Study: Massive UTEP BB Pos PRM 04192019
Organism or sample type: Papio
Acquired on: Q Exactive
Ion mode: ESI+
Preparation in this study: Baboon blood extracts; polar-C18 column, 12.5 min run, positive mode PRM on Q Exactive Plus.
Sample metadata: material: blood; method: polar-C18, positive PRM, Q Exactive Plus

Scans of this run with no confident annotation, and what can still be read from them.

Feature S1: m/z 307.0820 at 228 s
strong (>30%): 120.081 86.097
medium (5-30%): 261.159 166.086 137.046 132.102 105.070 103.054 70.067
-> Tentative composition C16H11N4O3+. The call may need more than this one scan.

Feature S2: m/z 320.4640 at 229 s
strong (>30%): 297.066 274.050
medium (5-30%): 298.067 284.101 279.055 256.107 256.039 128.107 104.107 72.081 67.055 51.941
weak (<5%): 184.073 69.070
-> Small ions: 104.107 C5H14NO+, 72.081 C4H10N+, 67.055 C5H7+. No formula scored well. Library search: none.

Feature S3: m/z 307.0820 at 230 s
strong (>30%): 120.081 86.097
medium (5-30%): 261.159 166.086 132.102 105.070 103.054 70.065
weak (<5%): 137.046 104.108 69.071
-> Small ions: 105.070 C8H9+, 103.054 C8H7+, 86.097 C5H12N+, 70.065 C4H8N+. No formula scored well. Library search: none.

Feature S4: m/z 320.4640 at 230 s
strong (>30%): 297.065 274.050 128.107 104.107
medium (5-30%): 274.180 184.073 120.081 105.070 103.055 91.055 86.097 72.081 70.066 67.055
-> Small ions: 120.081 C8H10N+, 105.070 C8H9+, 104.107 C5H14NO+, 103.055 C8H7+, 91.055 C7H7+, 86.097 C5H12N+, 72.081 C4H10N+, 70.066 C4H8N+, 67.055 C5H7+. Possible markers: 104.107 (choline). No formula scored well. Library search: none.

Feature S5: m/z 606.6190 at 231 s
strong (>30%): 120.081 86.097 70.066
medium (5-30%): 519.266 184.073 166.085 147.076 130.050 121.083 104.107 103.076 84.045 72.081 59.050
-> Formula candidates: C40H80NO2+ (score 0.71, explains 66%). If C40H80NO2+: assigned ions: 120.081 C8H10N+, 104.107 C5H14NO+, 103.076 C5H11O2+, 86.097 C5H12N+, 84.045 C4H6NO+, 72.081 C4H10N+, 70.066 C4H8N+, 59.050 C3H7O+. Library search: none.

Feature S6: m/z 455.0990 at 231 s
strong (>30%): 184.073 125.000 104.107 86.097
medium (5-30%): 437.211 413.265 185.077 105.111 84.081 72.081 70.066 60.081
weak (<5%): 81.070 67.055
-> Small ions: 104.107 C5H14NO+, 86.097 C5H12N+, 84.081 C5H10N+, 72.081 C4H10N+, 70.066 C4H8N+, 60.081 C3H10N+. Possible markers: 104.107 (choline). No formula scored well. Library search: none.

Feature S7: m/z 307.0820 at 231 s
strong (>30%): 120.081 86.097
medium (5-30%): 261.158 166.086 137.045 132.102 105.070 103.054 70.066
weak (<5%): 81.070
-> Small ions: 86.097 C5H12N+, 70.066 C4H8N+. Possible markers: 86.097 (leucine or isoleucine immonium). No formula scored well. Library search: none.

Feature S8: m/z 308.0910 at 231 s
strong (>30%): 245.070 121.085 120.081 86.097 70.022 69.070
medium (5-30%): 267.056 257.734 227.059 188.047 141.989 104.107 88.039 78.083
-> Small ions: 120.081 C8H10N+, 104.107 C5H14NO+, 88.039 C3H6NO2+, 86.097 C5H12N+, 69.070 C5H9+. Possible markers: 120.081 (phenylalanine immonium), 104.107 (choline), 86.097 (leucine or isoleucine immonium). No formula scored well. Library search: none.

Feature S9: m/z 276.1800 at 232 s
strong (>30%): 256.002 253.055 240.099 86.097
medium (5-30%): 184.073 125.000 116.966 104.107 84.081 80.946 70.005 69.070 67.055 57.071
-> Tentative composition C13H26NO5+. The call may need more than this one scan. Some main peaks are unassigned, so the spectrum may be mixed.

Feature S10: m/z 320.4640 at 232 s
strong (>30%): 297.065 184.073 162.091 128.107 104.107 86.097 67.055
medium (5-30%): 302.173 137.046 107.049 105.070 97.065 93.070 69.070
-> Small ions: 105.070 C8H9+, 104.107 C5H14NO+, 93.070 C7H9+, 86.097 C5H12N+, 69.070 C5H9+, 67.055 C5H7+. Possible markers: 104.107 (choline). No formula scored well. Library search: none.

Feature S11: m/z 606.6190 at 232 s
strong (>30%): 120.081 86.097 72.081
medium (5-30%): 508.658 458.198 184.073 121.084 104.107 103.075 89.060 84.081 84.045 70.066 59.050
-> Formula candidates: C40H80NO2+ (score 0.66, explains 70%). If C40H80NO2+: assigned ions: 120.081 C8H10N+, 104.107 C5H14NO+, 103.075 C5H11O2+, 86.097 C5H12N+, 84.081 C5H10N+, 84.045 C4H6NO+, 72.081 C4H10N+, 70.066 C4H8N+, 59.050 C3H7O+. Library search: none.

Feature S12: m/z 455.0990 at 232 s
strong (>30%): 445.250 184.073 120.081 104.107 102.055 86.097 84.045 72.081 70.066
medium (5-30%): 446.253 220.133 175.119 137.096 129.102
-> Small ions: 104.107 C5H14NO+, 102.055 C4H8NO2+, 86.097 C5H12N+, 84.045 C4H6NO+, 72.081 C4H10N+, 70.066 C4H8N+. Possible markers: 104.107 (choline), 84.045 (glutamate or glutamine fragment), 70.066 (proline immonium). No formula scored well. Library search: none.

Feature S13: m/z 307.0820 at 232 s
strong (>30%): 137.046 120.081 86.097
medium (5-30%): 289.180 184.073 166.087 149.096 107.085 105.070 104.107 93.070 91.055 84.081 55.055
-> Small ions: 120.081 C8H10N+, 105.070 C8H9+, 104.107 C5H14NO+, 93.070 C7H9+, 91.055 C7H7+, 86.097 C5H12N+, 84.081 C5H10N+, 55.055 C4H7+. Possible markers: 120.081 (phenylalanine immonium). No formula scored well. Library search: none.

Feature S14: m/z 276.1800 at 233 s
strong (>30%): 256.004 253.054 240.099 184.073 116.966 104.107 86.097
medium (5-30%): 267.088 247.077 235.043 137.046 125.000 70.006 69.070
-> Small ions: 104.107 C5H14NO+, 86.097 C5H12N+, 69.070 C5H9+. Possible markers: 104.107 (choline). No formula scored well. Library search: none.

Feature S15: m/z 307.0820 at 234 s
strong (>30%): 137.046 [C5H5N4O+]
medium (5-30%): 307.081 [C16H11N4O3+ precursor] 120.081 104.107 86.097 79.055 70.065 67.055
weak (<5%): 134.937 99.044 93.070 81.070
-> Tentative composition C16H11N4O3+. The call may need more than this one scan. Confidence 0.65.
